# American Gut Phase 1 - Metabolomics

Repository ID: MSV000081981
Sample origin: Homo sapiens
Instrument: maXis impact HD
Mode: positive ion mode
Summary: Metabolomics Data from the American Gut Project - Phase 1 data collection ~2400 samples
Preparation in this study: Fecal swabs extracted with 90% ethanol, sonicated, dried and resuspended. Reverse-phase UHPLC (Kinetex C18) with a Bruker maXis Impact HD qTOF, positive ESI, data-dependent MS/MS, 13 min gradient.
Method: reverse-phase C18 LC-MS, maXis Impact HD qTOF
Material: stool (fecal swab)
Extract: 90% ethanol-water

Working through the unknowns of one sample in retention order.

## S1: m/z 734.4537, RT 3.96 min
- over 33%: 734.4556 [C33H68NO16+ (precursor)] / 215.1285 [C11H19O4+]
- 8 to 33%: 177.1080 / 133.0888 / 89.0616 / 197.1197 [C14H15N+•] / 347.2083 [C20H29NO4+•] / 717.4328 / 259.1538 [C13H23O5+] / 699.4149 [C33H63O15+] / 699.4394 / 303.1827 [C18H25NO3+•] / 373.1475 [C17H25O9+] / 551.2374 / 732.8595 / 447.1287
- up to 8%: 677.2224 / 147.0474 / 237.1289 / 479.2873 / 141.0515 / 572.0871 / 132.0750 / 214.8544 / 332.9227 / 551.3026 / 118.9921 / 350.1465
What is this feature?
Ion formula C33H68NO16+; adduct and structure open. A better scan would help confirm this.

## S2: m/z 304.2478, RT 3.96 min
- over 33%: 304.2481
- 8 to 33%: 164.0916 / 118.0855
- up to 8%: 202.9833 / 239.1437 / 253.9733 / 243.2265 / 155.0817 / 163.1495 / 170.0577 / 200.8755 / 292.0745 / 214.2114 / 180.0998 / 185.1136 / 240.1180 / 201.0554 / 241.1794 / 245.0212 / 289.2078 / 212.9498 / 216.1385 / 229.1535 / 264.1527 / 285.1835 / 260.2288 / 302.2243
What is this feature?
Ion formula probably C16H34NO4+. A better scan would help confirm this.

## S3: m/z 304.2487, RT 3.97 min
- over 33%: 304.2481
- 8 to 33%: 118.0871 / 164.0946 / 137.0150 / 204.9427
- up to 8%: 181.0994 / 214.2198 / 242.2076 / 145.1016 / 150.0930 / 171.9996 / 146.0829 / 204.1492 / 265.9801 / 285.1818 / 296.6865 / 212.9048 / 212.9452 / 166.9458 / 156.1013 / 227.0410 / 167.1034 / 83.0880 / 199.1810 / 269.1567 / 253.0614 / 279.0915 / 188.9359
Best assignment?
Ion formula probably C16H34NO4+. A better scan would help confirm this.

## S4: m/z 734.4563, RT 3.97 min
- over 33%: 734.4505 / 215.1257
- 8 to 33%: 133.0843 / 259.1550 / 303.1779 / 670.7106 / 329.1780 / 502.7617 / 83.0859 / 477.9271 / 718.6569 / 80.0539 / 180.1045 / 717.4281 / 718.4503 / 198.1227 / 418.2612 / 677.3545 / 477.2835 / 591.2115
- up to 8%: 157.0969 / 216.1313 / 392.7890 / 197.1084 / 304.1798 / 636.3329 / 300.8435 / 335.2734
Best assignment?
Ion formula C33H68NO16+; adduct and structure open. A better scan would help confirm this.

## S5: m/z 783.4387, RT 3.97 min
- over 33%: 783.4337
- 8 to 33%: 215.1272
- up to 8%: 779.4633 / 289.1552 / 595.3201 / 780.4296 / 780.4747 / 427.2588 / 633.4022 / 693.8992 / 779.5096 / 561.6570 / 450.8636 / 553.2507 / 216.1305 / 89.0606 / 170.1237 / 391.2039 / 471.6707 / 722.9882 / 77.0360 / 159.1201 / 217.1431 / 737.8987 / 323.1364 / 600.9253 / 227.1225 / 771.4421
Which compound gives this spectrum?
Ion formula probably C35H68NaO17+. This ion alone may not settle the call.

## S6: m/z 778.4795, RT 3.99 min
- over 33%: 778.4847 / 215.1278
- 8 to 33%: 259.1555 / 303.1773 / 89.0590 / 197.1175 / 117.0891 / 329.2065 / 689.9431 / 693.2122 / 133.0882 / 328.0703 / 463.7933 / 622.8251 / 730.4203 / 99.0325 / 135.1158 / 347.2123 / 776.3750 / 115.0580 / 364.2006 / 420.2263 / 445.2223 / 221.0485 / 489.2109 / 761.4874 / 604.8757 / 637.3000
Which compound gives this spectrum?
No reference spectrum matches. No confident formula. By mass alone: 135.1158 C10H15+, 89.0590 C4H9O2+.

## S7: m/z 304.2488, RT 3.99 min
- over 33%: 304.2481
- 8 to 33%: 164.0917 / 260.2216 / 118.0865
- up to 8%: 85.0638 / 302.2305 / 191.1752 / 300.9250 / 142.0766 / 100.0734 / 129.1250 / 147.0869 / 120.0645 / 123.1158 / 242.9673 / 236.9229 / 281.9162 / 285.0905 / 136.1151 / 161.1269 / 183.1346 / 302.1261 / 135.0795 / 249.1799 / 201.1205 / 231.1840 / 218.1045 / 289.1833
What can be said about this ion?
Ion formula probably C16H34NO4+. A better scan would help confirm this.

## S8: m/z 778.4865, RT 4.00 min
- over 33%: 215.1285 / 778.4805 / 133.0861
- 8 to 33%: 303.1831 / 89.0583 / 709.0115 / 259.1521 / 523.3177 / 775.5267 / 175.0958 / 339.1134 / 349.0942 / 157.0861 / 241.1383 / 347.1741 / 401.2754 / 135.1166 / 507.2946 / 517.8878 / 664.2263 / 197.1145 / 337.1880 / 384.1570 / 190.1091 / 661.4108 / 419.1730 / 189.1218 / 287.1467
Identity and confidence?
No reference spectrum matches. No confident formula. By mass alone: 157.0861 C8H13O3+, 135.1166 C10H15+, 133.0861 C6H13O3+.

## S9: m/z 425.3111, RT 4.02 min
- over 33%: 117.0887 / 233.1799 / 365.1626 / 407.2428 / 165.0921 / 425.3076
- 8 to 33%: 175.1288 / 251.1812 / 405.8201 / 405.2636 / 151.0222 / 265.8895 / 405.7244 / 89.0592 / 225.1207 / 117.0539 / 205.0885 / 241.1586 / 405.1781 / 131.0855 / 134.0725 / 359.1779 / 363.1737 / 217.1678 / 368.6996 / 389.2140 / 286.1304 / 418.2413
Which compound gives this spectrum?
Ion formula probably C21H45O8+. Some main peaks are unassigned, so the spectrum may be mixed.

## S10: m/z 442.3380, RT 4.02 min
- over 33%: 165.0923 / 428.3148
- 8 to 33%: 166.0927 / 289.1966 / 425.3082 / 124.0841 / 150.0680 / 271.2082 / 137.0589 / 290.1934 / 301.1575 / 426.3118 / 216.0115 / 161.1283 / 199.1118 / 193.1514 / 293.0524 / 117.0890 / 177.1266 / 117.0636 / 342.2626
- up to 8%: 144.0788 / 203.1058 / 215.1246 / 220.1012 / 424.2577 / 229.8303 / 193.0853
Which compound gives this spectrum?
Ion formula probably C21H48NO8+. A better scan would help confirm this.

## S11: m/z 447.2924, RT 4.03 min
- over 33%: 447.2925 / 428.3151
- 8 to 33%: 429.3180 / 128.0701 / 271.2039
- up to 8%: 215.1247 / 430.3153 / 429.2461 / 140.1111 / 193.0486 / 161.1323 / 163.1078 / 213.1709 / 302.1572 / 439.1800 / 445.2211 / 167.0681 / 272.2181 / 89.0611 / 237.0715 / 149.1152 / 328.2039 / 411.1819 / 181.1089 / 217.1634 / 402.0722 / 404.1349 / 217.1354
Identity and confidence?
Ion formula probably C21H44NaO8+. This ion alone may not settle the call.

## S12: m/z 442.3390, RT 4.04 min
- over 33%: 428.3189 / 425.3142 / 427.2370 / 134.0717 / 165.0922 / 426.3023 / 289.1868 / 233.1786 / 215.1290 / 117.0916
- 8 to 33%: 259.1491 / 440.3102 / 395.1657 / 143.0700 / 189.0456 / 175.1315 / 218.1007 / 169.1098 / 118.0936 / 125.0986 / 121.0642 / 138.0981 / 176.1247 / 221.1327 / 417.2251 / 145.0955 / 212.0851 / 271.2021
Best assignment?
Ion formula probably C21H48NO8+. A better scan would help confirm this.

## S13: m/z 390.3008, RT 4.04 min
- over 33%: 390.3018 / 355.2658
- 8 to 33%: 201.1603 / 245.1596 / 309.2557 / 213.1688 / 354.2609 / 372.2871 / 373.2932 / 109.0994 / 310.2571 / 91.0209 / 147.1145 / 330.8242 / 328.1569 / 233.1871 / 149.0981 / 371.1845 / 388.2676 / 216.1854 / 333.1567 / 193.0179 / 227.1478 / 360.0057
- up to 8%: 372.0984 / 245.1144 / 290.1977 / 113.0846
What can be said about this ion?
Ion formula probably C24H40NO3+.

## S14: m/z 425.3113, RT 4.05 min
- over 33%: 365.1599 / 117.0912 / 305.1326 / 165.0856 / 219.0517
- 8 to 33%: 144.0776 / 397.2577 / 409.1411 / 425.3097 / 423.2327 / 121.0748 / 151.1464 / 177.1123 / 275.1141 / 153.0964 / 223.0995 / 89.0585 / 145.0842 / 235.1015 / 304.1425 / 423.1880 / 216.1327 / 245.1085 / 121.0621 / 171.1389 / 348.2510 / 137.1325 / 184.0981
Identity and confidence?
Ion formula probably C21H45O8+. A better scan would help confirm this.

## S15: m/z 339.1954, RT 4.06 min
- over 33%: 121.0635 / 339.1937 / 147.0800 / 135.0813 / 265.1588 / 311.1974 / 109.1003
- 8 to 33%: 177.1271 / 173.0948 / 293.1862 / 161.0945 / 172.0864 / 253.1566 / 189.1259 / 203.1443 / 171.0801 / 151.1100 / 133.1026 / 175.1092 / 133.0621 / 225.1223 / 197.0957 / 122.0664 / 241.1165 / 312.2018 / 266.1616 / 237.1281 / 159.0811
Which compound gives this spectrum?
Ion formula C22H27O3+; adduct and structure open. A better scan would help confirm this.

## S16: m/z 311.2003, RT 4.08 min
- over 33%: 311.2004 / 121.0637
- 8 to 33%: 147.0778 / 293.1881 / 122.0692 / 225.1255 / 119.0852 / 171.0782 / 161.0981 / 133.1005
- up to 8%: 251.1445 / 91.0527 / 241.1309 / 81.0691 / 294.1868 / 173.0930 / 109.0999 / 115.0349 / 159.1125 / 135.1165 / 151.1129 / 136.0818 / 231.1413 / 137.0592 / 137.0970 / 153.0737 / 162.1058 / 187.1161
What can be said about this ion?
Ion formula C21H27O2+; adduct and structure open. May be an in-source fragment.

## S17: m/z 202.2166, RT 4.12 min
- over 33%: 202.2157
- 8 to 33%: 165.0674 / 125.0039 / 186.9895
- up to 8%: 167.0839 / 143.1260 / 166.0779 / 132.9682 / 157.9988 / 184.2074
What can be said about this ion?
Ion formula probably C12H28NO+.

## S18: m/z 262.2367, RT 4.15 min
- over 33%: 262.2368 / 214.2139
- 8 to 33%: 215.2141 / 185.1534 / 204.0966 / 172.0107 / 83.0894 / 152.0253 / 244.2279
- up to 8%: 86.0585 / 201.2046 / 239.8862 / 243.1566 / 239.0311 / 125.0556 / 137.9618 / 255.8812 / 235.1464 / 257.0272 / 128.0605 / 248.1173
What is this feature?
Ion formula probably C14H32NO3+. A better scan would help confirm this.

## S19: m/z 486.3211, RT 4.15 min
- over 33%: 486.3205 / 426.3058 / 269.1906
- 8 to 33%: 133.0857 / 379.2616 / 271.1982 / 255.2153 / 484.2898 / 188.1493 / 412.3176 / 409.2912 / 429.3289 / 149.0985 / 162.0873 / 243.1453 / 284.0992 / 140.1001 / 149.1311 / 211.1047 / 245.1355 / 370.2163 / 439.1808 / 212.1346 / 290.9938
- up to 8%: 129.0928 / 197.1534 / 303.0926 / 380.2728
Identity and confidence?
Ion formula probably C29H44NO5+.
